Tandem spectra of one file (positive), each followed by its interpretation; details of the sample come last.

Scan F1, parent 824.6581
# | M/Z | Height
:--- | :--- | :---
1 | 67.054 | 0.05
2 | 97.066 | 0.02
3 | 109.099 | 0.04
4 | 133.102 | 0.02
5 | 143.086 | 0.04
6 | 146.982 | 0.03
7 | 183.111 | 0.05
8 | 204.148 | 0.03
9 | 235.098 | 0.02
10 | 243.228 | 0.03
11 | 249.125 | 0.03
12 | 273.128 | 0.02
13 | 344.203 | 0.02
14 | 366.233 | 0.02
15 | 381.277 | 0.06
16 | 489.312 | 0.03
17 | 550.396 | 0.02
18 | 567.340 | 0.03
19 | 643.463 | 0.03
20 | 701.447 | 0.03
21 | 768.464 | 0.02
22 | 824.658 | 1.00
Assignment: Low-mass fragments fit 143.086 C11H11+, 133.102 C10H13+, 97.066 C6H9O+, 67.054 C5H7+. Retention 13.2 min.

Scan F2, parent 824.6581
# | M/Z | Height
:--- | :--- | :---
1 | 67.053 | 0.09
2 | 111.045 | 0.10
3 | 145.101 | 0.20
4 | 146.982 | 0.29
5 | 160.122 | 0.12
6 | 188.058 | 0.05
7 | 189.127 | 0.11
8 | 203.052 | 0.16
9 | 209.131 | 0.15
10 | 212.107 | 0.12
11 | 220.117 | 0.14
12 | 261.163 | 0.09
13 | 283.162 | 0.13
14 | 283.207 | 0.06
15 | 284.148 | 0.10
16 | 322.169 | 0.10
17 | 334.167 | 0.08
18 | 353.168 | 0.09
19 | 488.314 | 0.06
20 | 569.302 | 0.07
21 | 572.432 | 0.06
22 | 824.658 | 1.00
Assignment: Low-mass fragments fit 145.101 C11H13+. Retention 13.2 min.

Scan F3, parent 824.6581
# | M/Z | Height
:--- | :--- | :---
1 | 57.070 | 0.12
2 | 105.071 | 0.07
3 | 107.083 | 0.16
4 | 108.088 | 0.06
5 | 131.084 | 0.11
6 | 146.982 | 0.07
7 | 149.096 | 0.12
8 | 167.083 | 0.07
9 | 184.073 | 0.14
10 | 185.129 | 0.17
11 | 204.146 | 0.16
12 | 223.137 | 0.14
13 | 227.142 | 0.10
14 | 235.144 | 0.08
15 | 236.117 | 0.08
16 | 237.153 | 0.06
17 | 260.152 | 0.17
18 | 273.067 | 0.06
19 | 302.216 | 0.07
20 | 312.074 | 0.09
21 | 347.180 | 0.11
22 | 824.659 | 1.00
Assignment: Low-mass fragments fit 149.096 C10H13O+, 105.071 C8H9+, 57.070 C4H9+. Retention 13.3 min.

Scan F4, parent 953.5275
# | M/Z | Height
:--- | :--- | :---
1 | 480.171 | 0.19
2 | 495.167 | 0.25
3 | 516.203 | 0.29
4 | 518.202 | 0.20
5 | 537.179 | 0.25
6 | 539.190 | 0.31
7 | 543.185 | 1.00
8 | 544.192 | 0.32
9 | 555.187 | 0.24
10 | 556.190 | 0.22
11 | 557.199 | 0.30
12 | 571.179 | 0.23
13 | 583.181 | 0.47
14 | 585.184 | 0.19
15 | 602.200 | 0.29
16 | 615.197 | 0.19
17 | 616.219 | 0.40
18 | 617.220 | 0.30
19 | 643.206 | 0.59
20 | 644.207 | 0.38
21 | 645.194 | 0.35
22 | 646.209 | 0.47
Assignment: Not annotated. Retention 13.3 min.

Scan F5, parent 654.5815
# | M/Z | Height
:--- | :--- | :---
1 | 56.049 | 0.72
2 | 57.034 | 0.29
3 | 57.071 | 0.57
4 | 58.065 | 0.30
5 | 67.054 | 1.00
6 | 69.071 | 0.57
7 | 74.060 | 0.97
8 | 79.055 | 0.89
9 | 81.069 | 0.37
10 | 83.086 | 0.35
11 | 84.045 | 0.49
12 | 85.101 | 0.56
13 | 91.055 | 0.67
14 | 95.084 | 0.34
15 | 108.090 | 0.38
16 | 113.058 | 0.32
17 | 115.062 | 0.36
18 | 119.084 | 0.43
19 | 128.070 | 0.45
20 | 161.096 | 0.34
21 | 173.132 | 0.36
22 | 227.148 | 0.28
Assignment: Ion formula probably C43H76NO3+. This scan alone may not settle the call. Estimated probability 0.71. Retention 13.3 min.

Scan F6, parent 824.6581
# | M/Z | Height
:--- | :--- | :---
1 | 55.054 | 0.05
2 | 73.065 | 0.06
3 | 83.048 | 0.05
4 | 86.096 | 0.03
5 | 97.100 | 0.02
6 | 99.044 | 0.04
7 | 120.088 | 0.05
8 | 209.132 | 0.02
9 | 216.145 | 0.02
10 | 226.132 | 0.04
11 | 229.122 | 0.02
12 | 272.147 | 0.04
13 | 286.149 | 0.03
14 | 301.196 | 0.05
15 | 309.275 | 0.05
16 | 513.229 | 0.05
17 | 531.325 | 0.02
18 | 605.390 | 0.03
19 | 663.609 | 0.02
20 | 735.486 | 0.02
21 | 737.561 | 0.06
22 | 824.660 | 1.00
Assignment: Low-mass fragments fit 99.044 C5H7O2+, 86.096 C5H12N+, 73.065 C4H9O+, 55.054 C4H7+. Often a marker: 86.096 (leucine or isoleucine immonium); isomers are possible. Retention 13.3 min.

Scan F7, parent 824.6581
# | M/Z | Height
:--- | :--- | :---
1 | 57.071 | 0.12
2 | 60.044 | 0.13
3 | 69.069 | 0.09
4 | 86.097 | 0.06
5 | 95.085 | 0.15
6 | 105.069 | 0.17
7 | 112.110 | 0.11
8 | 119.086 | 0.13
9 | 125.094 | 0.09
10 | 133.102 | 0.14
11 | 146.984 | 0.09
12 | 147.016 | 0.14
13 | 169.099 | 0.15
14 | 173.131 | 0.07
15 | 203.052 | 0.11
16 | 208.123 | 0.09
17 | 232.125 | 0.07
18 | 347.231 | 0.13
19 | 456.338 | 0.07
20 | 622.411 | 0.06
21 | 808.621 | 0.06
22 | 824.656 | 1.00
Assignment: Low-mass fragments fit 133.102 C10H13+, 105.069 C8H9+, 95.085 C7H11+, 86.097 C5H12N+, 69.069 C5H9+, 60.044 C2H6NO+, 57.071 C4H9+. Often a marker: 86.097 (leucine or isoleucine immonium); isomers are possible. Retention 13.3 min.

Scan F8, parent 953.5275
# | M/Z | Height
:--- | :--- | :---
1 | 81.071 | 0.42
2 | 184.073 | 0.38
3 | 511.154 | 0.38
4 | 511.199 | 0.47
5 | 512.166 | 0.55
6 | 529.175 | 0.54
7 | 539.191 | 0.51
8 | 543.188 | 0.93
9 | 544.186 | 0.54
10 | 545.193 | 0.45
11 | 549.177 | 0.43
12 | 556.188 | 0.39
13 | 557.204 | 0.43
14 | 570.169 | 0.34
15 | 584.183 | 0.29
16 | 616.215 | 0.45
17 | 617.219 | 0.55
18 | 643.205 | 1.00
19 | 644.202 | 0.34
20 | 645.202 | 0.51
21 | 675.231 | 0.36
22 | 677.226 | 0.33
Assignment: Low-mass fragments fit 81.071 C6H9+. Retention 13.3 min.

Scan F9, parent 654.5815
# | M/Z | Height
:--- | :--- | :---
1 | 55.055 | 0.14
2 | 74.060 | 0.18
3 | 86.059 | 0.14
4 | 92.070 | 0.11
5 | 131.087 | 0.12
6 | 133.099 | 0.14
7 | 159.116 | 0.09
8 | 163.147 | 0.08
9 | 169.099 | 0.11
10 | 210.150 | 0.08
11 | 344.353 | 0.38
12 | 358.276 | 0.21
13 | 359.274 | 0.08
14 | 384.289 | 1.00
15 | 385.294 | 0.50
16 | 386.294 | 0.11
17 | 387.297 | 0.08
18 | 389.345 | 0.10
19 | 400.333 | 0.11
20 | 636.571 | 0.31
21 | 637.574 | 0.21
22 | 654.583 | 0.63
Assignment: Losses from the precursor: H2O to 636.571. Ion formula probably C43H76NO3+. Estimated probability 0.58. Retention 13.3 min.

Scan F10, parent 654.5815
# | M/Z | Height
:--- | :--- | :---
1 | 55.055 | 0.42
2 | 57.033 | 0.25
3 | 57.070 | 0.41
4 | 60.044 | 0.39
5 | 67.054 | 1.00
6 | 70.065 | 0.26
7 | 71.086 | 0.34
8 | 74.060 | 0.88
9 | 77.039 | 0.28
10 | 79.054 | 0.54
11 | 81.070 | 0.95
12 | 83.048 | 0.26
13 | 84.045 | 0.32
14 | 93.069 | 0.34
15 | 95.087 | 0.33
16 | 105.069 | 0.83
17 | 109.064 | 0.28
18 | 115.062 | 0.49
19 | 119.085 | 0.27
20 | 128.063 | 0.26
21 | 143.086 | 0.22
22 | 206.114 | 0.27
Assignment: Ion formula probably C43H76NO3+. This scan alone may not settle the call. Estimated probability 0.72. Retention 13.3 min.

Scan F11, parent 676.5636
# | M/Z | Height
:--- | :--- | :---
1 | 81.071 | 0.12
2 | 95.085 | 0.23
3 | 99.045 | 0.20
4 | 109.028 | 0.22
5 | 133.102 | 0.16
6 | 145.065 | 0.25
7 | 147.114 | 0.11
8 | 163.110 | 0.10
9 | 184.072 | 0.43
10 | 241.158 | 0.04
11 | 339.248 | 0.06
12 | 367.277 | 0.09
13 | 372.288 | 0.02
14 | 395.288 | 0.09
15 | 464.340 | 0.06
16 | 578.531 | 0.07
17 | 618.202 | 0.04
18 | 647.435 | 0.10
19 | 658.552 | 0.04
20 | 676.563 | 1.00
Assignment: Low-mass fragments fit 109.028 C6H5O2+, 99.045 C5H7O2+, 95.085 C7H11+. Retention 13.3 min.

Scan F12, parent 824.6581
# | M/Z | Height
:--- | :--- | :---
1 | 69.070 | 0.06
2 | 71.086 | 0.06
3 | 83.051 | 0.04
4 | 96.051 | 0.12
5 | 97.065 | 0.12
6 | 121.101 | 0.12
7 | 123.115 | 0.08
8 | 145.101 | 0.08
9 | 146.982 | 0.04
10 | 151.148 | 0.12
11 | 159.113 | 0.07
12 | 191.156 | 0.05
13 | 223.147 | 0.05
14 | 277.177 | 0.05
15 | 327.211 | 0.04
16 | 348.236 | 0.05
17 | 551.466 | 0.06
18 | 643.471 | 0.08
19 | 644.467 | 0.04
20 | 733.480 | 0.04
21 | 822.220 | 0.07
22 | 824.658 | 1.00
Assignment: Low-mass fragments fit 151.148 C11H19+, 145.101 C11H13+, 121.101 C9H13+, 97.065 C6H9O+, 71.086 C5H11+, 69.070 C5H9+. Retention 13.3 min.

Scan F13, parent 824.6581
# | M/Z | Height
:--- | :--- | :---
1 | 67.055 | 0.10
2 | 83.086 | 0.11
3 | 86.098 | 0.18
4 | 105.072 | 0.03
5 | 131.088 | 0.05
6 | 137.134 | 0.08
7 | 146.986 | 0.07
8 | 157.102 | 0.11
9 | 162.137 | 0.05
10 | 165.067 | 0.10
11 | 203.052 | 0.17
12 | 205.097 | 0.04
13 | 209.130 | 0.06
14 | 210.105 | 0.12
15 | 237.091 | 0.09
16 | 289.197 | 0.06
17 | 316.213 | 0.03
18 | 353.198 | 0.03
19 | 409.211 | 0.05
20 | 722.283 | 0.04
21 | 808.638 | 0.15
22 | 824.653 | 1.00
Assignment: Low-mass fragments fit 157.102 C12H13+, 83.086 C6H11+, 67.055 C5H7+. Retention 13.3 min.

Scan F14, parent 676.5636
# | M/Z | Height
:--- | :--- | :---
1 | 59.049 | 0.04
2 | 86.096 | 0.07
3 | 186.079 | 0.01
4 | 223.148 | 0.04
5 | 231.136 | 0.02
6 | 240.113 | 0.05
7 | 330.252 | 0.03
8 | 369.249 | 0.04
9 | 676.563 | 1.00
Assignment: Ion formula probably C43H75NNaO3+. Another ion of the same compound would help confirm this. Estimated probability 0.74. Retention 13.3 min.

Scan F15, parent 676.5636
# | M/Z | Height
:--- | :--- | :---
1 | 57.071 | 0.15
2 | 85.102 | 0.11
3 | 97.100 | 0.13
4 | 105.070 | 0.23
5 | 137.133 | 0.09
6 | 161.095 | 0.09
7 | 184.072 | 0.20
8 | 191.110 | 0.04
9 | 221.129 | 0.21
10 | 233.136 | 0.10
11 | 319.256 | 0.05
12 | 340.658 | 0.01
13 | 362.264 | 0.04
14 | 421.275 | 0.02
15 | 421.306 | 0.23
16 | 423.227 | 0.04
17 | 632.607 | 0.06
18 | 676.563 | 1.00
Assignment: Low-mass fragments fit 137.133 C10H17+, 105.070 C8H9+, 97.100 C7H13+, 85.102 C6H13+. Formula candidates: C40H74N3O5+ (score 0.08, explains 71%). Retention 13.3 min.

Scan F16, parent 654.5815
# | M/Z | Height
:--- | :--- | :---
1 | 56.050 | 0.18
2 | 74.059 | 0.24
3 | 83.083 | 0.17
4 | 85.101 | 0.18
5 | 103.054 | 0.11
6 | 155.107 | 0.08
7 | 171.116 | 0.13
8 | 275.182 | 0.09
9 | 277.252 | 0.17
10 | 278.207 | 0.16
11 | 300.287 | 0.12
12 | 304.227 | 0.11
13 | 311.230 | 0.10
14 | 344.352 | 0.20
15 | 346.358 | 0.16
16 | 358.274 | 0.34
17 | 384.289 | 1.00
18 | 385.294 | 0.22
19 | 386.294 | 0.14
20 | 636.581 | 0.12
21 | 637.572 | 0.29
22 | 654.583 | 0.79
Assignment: Ion formula probably C43H76NO3+. This scan alone may not settle the call. Estimated probability 0.74. Retention 13.3 min.

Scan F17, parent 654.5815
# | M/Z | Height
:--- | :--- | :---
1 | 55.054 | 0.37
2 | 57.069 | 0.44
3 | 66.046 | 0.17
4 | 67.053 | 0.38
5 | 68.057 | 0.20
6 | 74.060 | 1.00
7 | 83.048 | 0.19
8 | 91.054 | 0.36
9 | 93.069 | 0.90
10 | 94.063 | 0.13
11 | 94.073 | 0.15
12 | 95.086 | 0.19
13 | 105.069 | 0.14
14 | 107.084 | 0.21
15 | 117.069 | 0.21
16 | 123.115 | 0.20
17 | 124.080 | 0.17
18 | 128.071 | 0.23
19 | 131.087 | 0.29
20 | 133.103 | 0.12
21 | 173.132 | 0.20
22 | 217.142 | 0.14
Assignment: Ion formula probably C43H76NO3+. This scan alone may not settle the call. Estimated probability 0.74. Retention 13.3 min.

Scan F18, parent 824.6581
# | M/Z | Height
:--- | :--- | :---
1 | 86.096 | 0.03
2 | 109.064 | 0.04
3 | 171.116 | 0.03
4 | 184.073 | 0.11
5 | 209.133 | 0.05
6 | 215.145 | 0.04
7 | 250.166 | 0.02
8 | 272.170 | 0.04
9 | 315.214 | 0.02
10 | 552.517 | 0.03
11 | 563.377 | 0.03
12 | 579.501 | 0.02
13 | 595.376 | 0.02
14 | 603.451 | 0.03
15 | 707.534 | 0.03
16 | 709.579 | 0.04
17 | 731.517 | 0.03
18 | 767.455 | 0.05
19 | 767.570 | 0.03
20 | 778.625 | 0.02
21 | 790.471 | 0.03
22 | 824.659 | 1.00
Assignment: Low-mass fragments fit 171.116 C13H15+, 86.096 C5H12N+. Retention 13.3 min.

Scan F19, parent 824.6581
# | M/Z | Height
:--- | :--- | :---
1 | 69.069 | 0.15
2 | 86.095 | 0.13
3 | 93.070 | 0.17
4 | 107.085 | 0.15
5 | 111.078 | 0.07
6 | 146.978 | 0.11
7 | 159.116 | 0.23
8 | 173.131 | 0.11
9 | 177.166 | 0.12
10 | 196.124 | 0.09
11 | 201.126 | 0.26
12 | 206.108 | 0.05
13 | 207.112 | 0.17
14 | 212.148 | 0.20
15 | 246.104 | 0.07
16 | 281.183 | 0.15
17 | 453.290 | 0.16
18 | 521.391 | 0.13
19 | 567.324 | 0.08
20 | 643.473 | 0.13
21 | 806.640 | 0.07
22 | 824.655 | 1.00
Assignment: Low-mass fragments fit 107.085 C8H11+, 93.070 C7H9+. Retention 13.3 min.

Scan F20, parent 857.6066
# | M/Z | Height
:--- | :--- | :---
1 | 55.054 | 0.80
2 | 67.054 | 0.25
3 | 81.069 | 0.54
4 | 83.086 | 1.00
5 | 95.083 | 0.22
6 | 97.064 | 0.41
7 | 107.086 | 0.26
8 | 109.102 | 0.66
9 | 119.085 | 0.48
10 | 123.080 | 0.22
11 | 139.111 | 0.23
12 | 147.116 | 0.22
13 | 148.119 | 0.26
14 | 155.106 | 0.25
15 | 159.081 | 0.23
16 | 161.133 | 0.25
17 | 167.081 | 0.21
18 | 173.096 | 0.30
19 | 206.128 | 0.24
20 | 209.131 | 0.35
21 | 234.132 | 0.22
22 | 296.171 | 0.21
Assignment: Low-mass fragments fit 161.133 C12H17+, 147.116 C11H15+, 109.102 C8H13+, 107.086 C8H11+, 83.086 C6H11+, 81.069 C6H9+, 67.054 C5H7+, 55.054 C4H7+. Retention 13.3 min.

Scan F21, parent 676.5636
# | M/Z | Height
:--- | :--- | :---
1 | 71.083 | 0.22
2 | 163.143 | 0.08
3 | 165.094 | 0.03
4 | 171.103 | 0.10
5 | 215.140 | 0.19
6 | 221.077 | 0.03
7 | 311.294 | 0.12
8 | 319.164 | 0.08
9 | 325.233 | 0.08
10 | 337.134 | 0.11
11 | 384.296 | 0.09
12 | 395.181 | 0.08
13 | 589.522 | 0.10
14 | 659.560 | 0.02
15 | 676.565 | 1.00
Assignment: Ion formula probably C43H75NNaO3+. Another ion of the same compound would help confirm this. Retention 13.3 min.

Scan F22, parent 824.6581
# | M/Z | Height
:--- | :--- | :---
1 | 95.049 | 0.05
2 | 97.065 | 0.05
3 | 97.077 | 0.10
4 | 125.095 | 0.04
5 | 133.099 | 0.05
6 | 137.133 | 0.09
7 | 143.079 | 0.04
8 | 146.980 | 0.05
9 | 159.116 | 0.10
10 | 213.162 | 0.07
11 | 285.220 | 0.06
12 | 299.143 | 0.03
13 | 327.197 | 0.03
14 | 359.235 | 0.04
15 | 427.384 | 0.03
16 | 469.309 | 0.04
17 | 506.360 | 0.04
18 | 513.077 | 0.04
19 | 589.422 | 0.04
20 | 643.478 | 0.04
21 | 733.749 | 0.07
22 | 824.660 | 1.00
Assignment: Low-mass fragments fit 159.116 C12H15+, 137.133 C10H17+, 97.077 C5H9N2+, 97.065 C6H9O+, 95.049 C6H7O+. Retention 13.3 min.

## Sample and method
Source: Tunicata
Acquired on: 6545 Q-TOF LC/MS
Study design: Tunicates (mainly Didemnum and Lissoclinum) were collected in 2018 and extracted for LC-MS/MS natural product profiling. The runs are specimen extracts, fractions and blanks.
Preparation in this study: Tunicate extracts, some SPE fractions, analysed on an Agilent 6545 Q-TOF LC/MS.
Material: tunicate
Method: Agilent 6545 Q-TOF LC/MS
Project: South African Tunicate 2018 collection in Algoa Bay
